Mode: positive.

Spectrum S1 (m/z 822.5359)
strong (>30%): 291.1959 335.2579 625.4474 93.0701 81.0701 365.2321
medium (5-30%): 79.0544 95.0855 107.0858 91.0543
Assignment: C45H76NO12+; most likely C45H72O12 as [M+NH4]+. No structure assigned. (p = 0.75). Retention 11.2 min.
Peak formulas, by exact mass: 79.0544 = C6H7+; 81.0701 = C6H9+; 91.0543 = C7H7+; 93.0701 = C7H9+; 95.0855 = C7H11+; 107.0858 = C8H11+; 291.1959 = C18H27O3+; 335.2579 = C21H35O3+; 365.2321 = C21H33O5+; 625.4474 = C39H61O6+ (C6H15NO6 lost)

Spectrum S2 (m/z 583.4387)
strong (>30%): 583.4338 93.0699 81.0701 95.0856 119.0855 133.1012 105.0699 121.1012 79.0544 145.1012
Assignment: Fragments with one fitting formula: 145.1012 C11H13+, 133.1012 C10H13+, 119.0855 C9H11+, 105.0699 C8H9+, 95.0856 C7H11+, 93.0699 C7H9+, 81.0701 C6H9+, 79.0544 C6H7+. Candidate ion formulas, none certain: C34H63O5S+ 0.11; C36H60N2O2P+ 0.09. Retention 10.7 min.

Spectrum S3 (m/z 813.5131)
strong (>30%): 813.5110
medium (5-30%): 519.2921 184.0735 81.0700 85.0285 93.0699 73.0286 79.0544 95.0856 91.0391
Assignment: Fragments with one fitting formula: 95.0856 C7H11+, 93.0699 C7H9+, 91.0391 C3H7O3+, 85.0285 C4H5O2+, 81.0700 C6H9+, 79.0544 C6H7+, 73.0286 C3H5O2+. Retention 11.4 min.

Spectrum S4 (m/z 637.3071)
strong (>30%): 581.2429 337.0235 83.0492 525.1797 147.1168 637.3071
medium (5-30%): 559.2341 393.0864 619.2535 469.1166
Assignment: Tentative composition C33H51O8P2+. (p = 0.66). Retention 11.7 min.
Structure candidates for C33H50O8P2 [M+H]+, most likely first: 0.30 CC(C)(C)c1ccc(OP2(=O)OCC3(CO2)COP(=O)(Oc2ccc(C(C)(C)C)cc2C(C)(C)C)OC3)c(C(C)(C)C)c1; 0.70 something else
Peak formulas, by exact mass: 83.0492 = C5H7O+; 147.1168 = C11H15+; 337.0235 = C11H15O8P2+; 393.0864 = C15H23O8P2+; 469.1166 = C21H27O8P2+ (C12H24 lost); 525.1797 = C25H35O8P2+ (C8H16 lost); 581.2429 = C29H43O8P2+ (C4H8 lost); 637.3071 = precursor

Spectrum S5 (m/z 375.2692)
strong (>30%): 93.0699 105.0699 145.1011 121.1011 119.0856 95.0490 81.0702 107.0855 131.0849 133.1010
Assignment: Tentative composition C27H35O+. (p = 0.74). Retention 10.5 min.
Structure candidates, most likely first: 0.13 3-hydroxy-10'-apo-alpha-carotenal, CC(C=CC=O)=CC=CC=C(C)C=CC=C(C)C=CC1C(C)=CC(O)CC1(C)C as [M+H-H2O]+; 0.09 CC(C=CC=O)=CC=CC=C(C)C=CC=C(C)C=CC1C(C)=CC=CC1(C)C as [M+H]+ (in silico); 0.78 something else
Peak formulas, by exact mass: 81.0702 = C6H9+; 93.0699 = C7H9+; 95.0490 = C6H7O+; 105.0699 = C8H9+; 107.0855 = C8H11+; 119.0856 = C9H11+; 131.0849 = C10H11+; 133.1010 = C10H13+; 145.1011 = C11H13+

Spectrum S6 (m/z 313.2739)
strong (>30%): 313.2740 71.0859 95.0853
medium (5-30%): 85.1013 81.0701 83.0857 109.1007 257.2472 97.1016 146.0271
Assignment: Probably MG 16:0, C19H38O4, as [M+H-H2O]+. (p = 0.87). Retention 10.5 min.
Peak formulas, by exact mass: 71.0859 = C5H11+; 81.0701 = C6H9+; 83.0857 = C6H11+; 85.1013 = C6H13+; 95.0853 = C7H11+; 97.1016 = C7H13+; 109.1007 = C8H13+; 257.2472 = C16H33O2+ (C3H4O lost); 313.2740 = precursor

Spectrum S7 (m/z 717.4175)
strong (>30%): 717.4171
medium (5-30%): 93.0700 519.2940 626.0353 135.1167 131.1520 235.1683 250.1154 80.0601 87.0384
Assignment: Tentative composition C38H62NaO11+. A better scan would help confirm this. (p = 0.71). Retention 9.7 min.
Peak formulas, by exact mass: 93.0700 = C7H9+; 135.1167 = C10H15+; 717.4171 = precursor

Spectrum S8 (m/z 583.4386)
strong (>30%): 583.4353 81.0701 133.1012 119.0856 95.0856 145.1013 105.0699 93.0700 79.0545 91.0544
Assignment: Fragments with one fitting formula: 145.1013 C11H13+, 133.1012 C10H13+, 119.0856 C9H11+, 105.0699 C8H9+, 95.0856 C7H11+, 93.0700 C7H9+, 91.0544 C7H7+, 81.0701 C6H9+, 79.0545 C6H7+. Commonly read as 91.0544 (benzyl or tropylium), though other structures fit. Retention 11.0 min.

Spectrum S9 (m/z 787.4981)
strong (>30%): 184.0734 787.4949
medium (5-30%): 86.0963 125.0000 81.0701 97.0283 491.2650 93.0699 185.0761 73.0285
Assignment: Fragments with one fitting formula: 97.0283 C5H5O2+, 93.0699 C7H9+, 86.0963 C5H12N+, 81.0701 C6H9+, 73.0285 C3H5O2+. Retention 11.3 min.

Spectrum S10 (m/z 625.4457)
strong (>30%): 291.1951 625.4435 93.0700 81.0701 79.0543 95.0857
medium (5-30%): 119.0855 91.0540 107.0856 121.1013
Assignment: Tentative composition C39H61O6+. (p = 0.56). Retention 11.4 min.
Peak formulas, by exact mass: 79.0543 = C6H7+; 81.0701 = C6H9+; 91.0540 = C7H7+; 93.0700 = C7H9+; 95.0857 = C7H11+; 107.0856 = C8H11+; 119.0855 = C9H11+; 291.1951 = C18H27O3+; 625.4435 = precursor

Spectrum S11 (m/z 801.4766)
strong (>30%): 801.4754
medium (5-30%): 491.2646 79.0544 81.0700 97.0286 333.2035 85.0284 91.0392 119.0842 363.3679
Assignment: Tentative composition C43H70NaO12+. A better scan would help confirm this. (p = 0.72). Retention 9.7 min.
Peak formulas, by exact mass: 79.0544 = C6H7+; 81.0700 = C6H9+; 85.0284 = C4H5O2+; 91.0392 = C3H7O3+; 97.0286 = C5H5O2+; 333.2035 = C18H30NaO4+; 491.2646 = C27H39O8+; 801.4754 = precursor

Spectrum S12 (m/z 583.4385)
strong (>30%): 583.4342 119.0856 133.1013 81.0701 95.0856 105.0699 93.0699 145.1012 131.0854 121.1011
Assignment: Fragments with one fitting formula: 145.1012 C11H13+, 133.1013 C10H13+, 131.0854 C10H11+, 119.0856 C9H11+, 105.0699 C8H9+, 95.0856 C7H11+, 93.0699 C7H9+, 81.0701 C6H9+. Retention 11.0 min.

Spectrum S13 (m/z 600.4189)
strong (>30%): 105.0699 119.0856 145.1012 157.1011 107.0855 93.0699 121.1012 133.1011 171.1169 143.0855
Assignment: Fragments with one fitting formula: 171.1169 C13H15+, 157.1011 C12H13+, 145.1012 C11H13+, 143.0855 C11H11+, 133.1011 C10H13+, 119.0856 C9H11+, 107.0855 C8H11+, 105.0699 C8H9+, 93.0699 C7H9+. Retention 10.9 min.

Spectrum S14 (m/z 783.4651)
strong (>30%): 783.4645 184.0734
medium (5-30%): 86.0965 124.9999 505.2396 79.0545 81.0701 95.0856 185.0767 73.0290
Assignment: Fragments with one fitting formula: 95.0856 C7H11+, 86.0965 C5H12N+, 81.0701 C6H9+, 79.0545 C6H7+, 73.0290 C3H5O2+. Retention 11.6 min.

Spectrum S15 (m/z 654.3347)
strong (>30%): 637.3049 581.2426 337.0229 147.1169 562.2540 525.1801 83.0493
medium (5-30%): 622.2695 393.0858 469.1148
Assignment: Tentative composition C33H54NO8P2+. (p = 0.79). Retention 11.7 min.
Structure candidates for C33H50O8P2 [M+NH4]+, most likely first: 0.31 CC(C)(C)c1ccc(OP2(=O)OCC3(CO2)COP(=O)(Oc2ccc(C(C)(C)C)cc2C(C)(C)C)OC3)c(C(C)(C)C)c1; 0.69 something else
Peak formulas, by exact mass: 83.0493 = C5H7O+; 147.1169 = C11H15+; 337.0229 = C11H15O8P2+; 393.0858 = C15H23O8P2+; 525.1801 = C25H35O8P2+ (C8H19N lost); 581.2426 = C29H43O8P2+ (C4H11N lost); 637.3049 = C33H51O8P2+ (NH3 lost)

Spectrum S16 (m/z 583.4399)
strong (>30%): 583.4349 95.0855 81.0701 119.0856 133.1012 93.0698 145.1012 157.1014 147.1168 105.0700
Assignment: Fragments with one fitting formula: 157.1014 C12H13+, 147.1168 C11H15+, 145.1012 C11H13+, 133.1012 C10H13+, 119.0856 C9H11+, 105.0700 C8H9+, 95.0855 C7H11+, 93.0698 C7H9+, 81.0701 C6H9+. Candidate ion formulas, none certain: C34H63O5S+ 0.36. Retention 11.0 min.

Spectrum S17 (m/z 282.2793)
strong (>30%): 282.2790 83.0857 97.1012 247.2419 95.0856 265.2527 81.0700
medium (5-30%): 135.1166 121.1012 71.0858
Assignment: Tentatively the lipid FA 18:1 amide (C18H35NO, [M+H]+). (p = 0.52). Retention 11.2 min.
Peak formulas, by exact mass: 71.0858 = C5H11+; 81.0700 = C6H9+; 83.0857 = C6H11+ (C12H25NO lost); 95.0856 = C7H11+ (C11H25NO lost); 97.1012 = C7H13+ (C11H23NO lost); 135.1166 = C10H15+ (C8H21NO lost); 247.2419 = C18H31+ (H2O + NH3 lost); 265.2527 = C18H33O+ (NH3 lost); 282.2790 = precursor

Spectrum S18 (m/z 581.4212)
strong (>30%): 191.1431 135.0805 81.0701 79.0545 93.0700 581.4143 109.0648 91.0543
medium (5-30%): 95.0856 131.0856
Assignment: Candidate ion formulas, none certain: C37H57O5+ 0.81. If C37H57O5+: peaks explained: 191.1431 C13H19O+, 135.0805 C9H11O+, 131.0856 C10H11+, 109.0648 C7H9O+, 95.0856 C7H11+, 93.0700 C7H9+, 91.0543 C7H7+, 81.0701 C6H9+, 79.0545 C6H7+. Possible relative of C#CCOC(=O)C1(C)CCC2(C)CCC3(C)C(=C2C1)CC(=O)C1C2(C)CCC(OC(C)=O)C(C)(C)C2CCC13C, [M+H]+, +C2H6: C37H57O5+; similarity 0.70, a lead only. Retention 11.3 min.

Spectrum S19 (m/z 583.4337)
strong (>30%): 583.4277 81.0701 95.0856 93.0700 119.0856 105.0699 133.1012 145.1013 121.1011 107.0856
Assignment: Fragments with one fitting formula: 145.1013 C11H13+, 133.1012 C10H13+, 119.0856 C9H11+, 107.0856 C8H11+, 105.0699 C8H9+, 95.0856 C7H11+, 93.0700 C7H9+, 81.0701 C6H9+. Candidate ion formulas, none certain: C30H64O8P+ 0.23. Retention 10.9 min.

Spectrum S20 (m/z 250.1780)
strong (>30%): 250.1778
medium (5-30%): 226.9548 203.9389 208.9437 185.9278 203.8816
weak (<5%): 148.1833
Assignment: Reads as inorganic or metal-containing ion. (p = 0.80). Retention 10.5 min.

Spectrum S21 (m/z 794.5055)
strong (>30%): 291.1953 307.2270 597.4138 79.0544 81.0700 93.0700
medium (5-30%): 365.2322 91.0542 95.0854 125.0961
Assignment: C43H72NO12+; most likely C43H68O12 as [M+NH4]+. No structure assigned. (p = 0.89). Retention 10.1 min.
Peak formulas, by exact mass: 79.0544 = C6H7+; 81.0700 = C6H9+; 91.0542 = C7H7+; 93.0700 = C7H9+; 95.0854 = C7H11+; 125.0961 = C8H13O+; 291.1953 = C18H27O3+; 307.2270 = C19H31O3+; 365.2322 = C21H33O5+; 597.4138 = C37H57O6+ (C6H15NO6 lost)

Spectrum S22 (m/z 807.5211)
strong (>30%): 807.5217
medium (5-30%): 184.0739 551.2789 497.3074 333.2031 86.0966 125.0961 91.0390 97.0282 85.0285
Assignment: Fragments with one fitting formula: 125.0961 C8H13O+, 97.0282 C5H5O2+, 91.0390 C3H7O3+, 86.0966 C5H12N+, 85.0285 C4H5O2+. Retention 11.7 min.

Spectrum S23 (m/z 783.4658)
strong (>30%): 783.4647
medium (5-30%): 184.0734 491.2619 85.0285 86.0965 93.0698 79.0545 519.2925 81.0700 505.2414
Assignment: Fragments with one fitting formula: 93.0698 C7H9+, 86.0965 C5H12N+, 85.0285 C4H5O2+, 81.0700 C6H9+, 79.0545 C6H7+. Retention 11.4 min.

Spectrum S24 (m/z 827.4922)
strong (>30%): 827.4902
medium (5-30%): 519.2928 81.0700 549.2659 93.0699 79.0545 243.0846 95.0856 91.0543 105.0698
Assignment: C45H72NaO12+; most likely C45H72O12 as [M+Na]+. No structure assigned. This ion alone may not settle the call. (p = 0.70). Retention 11.3 min.
Peak formulas, by exact mass: 79.0545 = C6H7+; 81.0700 = C6H9+; 91.0543 = C7H7+; 93.0699 = C7H9+; 95.0856 = C7H11+; 105.0698 = C8H9+; 243.0846 = C9H16NaO6+; 519.2928 = C27H44NaO8+; 549.2659 = C27H42NaO10+; 827.4902 = precursor

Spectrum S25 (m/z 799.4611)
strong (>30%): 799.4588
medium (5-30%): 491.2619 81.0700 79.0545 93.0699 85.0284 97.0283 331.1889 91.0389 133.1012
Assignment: Fragments with one fitting formula: 133.1012 C10H13+, 97.0283 C5H5O2+, 93.0699 C7H9+, 91.0389 C3H7O3+, 85.0284 C4H5O2+, 81.0700 C6H9+, 79.0545 C6H7+. Retention 10.6 min.

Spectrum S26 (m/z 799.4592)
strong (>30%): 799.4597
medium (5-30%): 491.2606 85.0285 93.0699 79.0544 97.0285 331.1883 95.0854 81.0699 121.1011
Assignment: C43H68NaO12+; most likely C43H68O12 as [M+Na]+. No structure assigned. This ion alone may not settle the call. (p = 0.71). Retention 10.1 min.
Peak formulas, by exact mass: 79.0544 = C6H7+; 81.0699 = C6H9+; 85.0285 = C4H5O2+; 93.0699 = C7H9+; 95.0854 = C7H11+; 97.0285 = C5H5O2+; 331.1883 = C18H28NaO4+; 491.2606 = C25H40NaO8+; 799.4597 = precursor

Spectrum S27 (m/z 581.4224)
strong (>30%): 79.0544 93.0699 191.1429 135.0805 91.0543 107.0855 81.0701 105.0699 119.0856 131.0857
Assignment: Fragments with one fitting formula: 135.0805 C9H11O+, 131.0857 C10H11+, 119.0856 C9H11+, 107.0855 C8H11+, 105.0699 C8H9+, 93.0699 C7H9+, 91.0543 C7H7+, 81.0701 C6H9+, 79.0544 C6H7+. Commonly read as 91.0543 (benzyl or tropylium), though other structures fit. Candidate ion formulas, none certain: C37H57O5+ 0.26. Retention 11.2 min.

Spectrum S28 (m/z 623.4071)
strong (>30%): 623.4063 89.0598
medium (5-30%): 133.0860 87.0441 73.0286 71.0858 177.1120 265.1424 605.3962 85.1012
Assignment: Precursor loses H2O to 605.3962. Fragments with one fitting formula: 133.0860 C6H13O3+, 89.0598 C4H9O2+, 87.0441 C4H7O2+, 85.1012 C6H13+, 73.0286 C3H5O2+, 71.0858 C5H11+. Commonly read as 133.0860 (polyethylene glycol unit), 89.0598 (polyethylene glycol unit), though other structures fit. Retention 11.4 min.

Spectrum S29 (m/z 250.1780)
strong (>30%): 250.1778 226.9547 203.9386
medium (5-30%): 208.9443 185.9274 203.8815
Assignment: Reads as inorganic or metal-containing ion. (p = 0.80). Retention 9.9 min.

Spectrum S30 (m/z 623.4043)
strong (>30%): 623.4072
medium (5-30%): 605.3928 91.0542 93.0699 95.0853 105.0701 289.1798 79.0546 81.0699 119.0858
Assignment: Precursor loses H2O to 605.3928. Fragments with one fitting formula: 119.0858 C9H11+, 105.0701 C8H9+, 95.0853 C7H11+, 93.0699 C7H9+, 91.0542 C7H7+, 81.0699 C6H9+, 79.0546 C6H7+. Commonly read as 91.0542 (benzyl or tropylium), though other structures fit. Retention 11.1 min.

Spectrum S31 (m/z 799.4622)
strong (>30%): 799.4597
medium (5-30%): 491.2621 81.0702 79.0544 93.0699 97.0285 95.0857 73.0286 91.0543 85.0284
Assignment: C43H68NaO12+; most likely C43H68O12 as [M+Na]+. No structure assigned. This ion alone may not settle the call. (p = 0.72). Retention 10.3 min.
Peak formulas, by exact mass: 73.0286 = C3H5O2+; 79.0544 = C6H7+; 81.0702 = C6H9+; 85.0284 = C4H5O2+; 91.0543 = C7H7+; 93.0699 = C7H9+; 95.0857 = C7H11+; 97.0285 = C5H5O2+; 491.2621 = C25H40NaO8+; 799.4597 = precursor

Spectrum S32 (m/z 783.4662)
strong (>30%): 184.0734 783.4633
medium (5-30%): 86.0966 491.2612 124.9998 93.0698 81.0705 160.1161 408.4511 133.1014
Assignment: Fragments with one fitting formula: 133.1014 C10H13+, 93.0698 C7H9+, 86.0966 C5H12N+. Retention 11.0 min.

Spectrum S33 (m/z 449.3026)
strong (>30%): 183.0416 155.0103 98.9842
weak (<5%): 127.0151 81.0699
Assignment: Candidate ion formulas, none certain: C23H46O6P+ 0.77. The first would be C23H45O6P as [M+H]+. If C23H46O6P+: main product ions: 183.0416 C5H12O5P+, 155.0103 C3H8O5P+, 98.9842 H4O4P+. Retention 11.2 min.

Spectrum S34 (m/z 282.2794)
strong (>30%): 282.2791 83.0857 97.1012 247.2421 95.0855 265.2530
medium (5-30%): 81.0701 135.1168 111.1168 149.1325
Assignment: Tentatively the lipid FA 18:1 amide (C18H35NO, [M+H]+). (p = 0.52). Retention 11.0 min.
Peak formulas, by exact mass: 81.0701 = C6H9+; 83.0857 = C6H11+ (C12H25NO lost); 95.0855 = C7H11+ (C11H25NO lost); 97.1012 = C7H13+ (C11H23NO lost); 111.1168 = C8H15+ (C10H21NO lost); 135.1168 = C10H15+ (C8H21NO lost); 149.1325 = C11H17+ (C7H19NO lost); 247.2421 = C18H31+ (H2O + NH3 lost); 265.2530 = C18H33O+ (NH3 lost); 282.2791 = precursor

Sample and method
Organisms in the study include: Homo sapiens, Solanum lycopersicum
Acquired on: Q Exactive
Study design: Benchmark dataset of mixtures of four extracts (human serum reference material, two human fecal samples, tomato seedling) combined at defined ratios. Runs were acquired on a Q Exactive under three chromatographic conditions to test ordination methods on gradients of sample proportions.
Preparation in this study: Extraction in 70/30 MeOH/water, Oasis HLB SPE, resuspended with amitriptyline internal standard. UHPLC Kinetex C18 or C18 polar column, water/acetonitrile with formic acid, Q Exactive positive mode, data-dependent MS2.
Material: mixture of extracts
Method: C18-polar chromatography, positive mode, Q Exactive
Extract: 70/30 methanol/water, SPE
Group: mixture percent fecal 1_fecal 2_tomato_serum: 0_0_75_25
Data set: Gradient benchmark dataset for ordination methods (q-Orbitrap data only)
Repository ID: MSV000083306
